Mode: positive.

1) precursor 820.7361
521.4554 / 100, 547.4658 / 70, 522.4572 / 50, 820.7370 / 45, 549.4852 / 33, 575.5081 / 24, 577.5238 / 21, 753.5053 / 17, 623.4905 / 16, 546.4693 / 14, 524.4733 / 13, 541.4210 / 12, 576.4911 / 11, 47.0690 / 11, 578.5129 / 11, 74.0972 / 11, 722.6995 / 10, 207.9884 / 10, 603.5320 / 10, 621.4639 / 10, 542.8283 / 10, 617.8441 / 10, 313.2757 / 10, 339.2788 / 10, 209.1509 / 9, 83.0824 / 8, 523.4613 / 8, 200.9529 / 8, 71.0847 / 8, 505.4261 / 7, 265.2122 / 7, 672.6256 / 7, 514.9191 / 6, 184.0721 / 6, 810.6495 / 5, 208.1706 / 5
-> The ion is C51H98NO6+. tR 1079 s.

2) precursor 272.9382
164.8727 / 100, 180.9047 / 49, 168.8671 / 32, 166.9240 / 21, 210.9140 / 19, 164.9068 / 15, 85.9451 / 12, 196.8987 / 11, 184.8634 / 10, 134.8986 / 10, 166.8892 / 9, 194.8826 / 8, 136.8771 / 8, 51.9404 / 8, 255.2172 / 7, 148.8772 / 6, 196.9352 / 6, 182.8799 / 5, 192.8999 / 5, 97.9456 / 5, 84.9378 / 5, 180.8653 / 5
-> Reads as inorganic or metal-containing ion. tR 1080 s.

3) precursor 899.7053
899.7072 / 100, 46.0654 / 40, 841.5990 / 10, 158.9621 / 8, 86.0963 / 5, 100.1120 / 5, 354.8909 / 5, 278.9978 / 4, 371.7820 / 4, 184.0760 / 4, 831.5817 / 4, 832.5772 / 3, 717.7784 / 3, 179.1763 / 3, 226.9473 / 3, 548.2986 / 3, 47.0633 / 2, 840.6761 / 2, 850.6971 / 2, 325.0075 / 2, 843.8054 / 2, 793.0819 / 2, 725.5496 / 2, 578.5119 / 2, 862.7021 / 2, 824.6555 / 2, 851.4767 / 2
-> By mass alone: 100.1120 C6H14N+, 86.0963 C5H12N+, 46.0654 C2H8N+. tR 1081 s.

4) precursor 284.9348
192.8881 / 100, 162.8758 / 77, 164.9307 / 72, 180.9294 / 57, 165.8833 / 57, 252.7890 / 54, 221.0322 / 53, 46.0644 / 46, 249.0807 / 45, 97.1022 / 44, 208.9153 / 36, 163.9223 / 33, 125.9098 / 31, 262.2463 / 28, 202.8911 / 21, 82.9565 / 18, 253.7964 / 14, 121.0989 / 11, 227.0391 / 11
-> By mass alone: 46.0644 C2H8N+. tR 1082 s.

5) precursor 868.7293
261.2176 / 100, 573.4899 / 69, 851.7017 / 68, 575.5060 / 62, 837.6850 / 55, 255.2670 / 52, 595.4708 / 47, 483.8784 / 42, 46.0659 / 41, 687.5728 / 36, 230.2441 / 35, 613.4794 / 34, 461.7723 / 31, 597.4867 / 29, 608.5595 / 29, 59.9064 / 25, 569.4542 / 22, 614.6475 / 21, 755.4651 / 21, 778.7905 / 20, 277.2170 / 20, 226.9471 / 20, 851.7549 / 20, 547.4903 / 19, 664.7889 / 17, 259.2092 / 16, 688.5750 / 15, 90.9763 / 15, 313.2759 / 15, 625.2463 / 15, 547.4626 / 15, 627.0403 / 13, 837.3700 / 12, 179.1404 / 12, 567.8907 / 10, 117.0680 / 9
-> Neutral losses: NH3 to 851.7017, CH5N to 837.6850. By mass alone: 46.0659 C2H8N+. tR 1091 s.

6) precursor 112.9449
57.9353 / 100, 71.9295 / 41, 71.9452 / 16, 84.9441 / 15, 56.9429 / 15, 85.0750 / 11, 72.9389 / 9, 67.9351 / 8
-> Reads as inorganic or metal-containing ion. tR 1096 s.

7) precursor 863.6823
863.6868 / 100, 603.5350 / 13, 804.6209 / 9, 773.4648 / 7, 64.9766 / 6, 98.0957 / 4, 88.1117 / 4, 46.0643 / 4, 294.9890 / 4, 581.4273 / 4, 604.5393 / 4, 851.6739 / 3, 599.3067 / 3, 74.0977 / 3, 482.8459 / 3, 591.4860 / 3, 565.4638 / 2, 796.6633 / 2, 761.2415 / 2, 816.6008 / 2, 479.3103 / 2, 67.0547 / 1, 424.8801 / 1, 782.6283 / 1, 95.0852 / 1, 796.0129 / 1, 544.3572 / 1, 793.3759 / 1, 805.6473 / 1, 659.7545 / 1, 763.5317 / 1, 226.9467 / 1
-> By mass alone: 98.0957 C6H12N+, 95.0852 C7H11+, 88.1117 C5H14N+, 67.0547 C5H7+, 46.0643 C2H8N+. tR 1098 s.

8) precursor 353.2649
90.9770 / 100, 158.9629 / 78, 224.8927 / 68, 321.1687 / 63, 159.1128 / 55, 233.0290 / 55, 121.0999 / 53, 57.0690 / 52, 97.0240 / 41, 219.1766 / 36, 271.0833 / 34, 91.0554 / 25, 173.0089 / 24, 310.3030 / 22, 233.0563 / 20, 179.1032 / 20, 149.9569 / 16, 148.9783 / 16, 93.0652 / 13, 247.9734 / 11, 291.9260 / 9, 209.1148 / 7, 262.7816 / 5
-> By mass alone: 57.0690 C4H9+. tR 1100 s.

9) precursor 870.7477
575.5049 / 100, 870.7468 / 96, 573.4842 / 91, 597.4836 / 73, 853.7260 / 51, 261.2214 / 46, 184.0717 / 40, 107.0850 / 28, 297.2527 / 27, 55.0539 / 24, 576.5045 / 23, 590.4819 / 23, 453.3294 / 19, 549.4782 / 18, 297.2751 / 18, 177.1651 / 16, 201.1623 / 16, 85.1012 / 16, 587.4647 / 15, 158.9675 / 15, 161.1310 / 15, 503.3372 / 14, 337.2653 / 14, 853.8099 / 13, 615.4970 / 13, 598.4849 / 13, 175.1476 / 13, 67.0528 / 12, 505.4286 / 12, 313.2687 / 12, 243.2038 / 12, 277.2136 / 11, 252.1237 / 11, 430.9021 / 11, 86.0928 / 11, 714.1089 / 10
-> By mass alone: 107.0850 C8H11+, 85.1012 C6H13+, 55.0539 C4H7+. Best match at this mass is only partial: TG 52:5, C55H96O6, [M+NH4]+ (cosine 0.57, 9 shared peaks). tR 1103 s.

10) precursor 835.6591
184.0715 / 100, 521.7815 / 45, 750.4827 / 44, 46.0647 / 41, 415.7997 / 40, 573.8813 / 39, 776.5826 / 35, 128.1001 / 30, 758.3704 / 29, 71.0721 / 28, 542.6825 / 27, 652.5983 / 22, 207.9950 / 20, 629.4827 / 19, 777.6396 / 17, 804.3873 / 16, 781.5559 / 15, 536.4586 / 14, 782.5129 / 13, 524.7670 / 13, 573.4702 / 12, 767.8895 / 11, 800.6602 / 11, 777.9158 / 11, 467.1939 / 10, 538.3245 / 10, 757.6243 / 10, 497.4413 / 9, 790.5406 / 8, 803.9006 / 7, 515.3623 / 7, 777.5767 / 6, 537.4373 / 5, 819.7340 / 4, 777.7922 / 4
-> Neutral losses: C3H9N to 776.5826. By mass alone: 46.0647 C2H8N+. tR 1109 s.

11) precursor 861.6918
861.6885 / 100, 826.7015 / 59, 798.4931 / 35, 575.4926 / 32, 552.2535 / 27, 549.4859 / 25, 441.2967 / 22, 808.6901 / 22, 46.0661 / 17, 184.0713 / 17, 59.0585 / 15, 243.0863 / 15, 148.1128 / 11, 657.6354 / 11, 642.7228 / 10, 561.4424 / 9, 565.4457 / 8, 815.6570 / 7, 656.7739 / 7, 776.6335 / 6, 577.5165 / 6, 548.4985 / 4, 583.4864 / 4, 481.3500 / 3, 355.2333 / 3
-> By mass alone: 148.1128 C10H14N+, 46.0661 C2H8N+. tR 1111 s.

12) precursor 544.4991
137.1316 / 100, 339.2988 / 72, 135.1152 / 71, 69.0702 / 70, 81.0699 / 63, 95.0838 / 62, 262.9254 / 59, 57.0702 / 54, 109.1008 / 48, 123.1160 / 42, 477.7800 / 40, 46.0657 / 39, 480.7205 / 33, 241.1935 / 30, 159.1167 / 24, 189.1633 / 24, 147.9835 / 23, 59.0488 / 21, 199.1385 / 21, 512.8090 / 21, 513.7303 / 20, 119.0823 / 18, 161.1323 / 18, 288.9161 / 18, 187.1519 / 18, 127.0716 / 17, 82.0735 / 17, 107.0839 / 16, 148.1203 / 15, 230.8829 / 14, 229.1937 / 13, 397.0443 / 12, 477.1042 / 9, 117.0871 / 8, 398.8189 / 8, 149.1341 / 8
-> By mass alone: 161.1323 C12H17+, 159.1167 C12H15+, 109.1008 C8H13+, 81.0699 C6H9+, 69.0702 C5H9+, 59.0488 C3H7O+, 57.0702 C4H9+, 46.0657 C2H8N+. tR 1117 s.

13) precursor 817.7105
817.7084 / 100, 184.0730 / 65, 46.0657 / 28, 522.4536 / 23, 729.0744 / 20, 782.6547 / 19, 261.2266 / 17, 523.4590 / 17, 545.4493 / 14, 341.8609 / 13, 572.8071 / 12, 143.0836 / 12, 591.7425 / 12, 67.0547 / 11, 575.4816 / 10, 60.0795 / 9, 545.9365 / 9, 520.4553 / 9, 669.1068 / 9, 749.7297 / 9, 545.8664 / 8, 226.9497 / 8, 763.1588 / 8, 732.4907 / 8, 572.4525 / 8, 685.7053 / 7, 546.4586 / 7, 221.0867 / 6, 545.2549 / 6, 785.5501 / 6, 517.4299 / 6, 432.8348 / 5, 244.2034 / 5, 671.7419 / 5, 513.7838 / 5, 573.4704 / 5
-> By mass alone: 67.0547 C5H7+, 60.0795 C3H10N+, 46.0657 C2H8N+. tR 1117 s.

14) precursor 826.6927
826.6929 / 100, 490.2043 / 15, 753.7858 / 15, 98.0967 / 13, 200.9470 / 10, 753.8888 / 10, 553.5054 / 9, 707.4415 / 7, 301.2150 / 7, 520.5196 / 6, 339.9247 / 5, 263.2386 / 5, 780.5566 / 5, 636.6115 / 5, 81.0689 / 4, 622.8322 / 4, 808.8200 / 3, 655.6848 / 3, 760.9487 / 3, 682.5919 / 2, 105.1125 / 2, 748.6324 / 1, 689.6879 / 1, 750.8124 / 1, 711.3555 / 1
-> By mass alone: 105.1125 C3H13N4+, 98.0967 C6H12N+. tR 1119 s.

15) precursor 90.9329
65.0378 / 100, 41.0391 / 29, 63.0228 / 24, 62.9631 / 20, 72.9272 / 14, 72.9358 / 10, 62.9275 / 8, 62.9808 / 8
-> No confident match or formula. tR 1124 s.

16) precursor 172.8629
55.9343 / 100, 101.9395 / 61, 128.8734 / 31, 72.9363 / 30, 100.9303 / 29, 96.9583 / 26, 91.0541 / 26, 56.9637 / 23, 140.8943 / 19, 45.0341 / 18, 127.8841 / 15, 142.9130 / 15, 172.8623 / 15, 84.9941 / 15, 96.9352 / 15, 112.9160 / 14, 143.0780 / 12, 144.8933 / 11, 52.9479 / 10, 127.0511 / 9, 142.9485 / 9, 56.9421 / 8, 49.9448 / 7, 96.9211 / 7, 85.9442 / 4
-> Neutral losses: CO2 to 128.8734. tR 1124 s.

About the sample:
Sample origin: Homo sapiens
Acquired on: 6545 Q-TOF LC/MS
Sample: dose: 5 uL injection; method: reversed-phase LC
Project: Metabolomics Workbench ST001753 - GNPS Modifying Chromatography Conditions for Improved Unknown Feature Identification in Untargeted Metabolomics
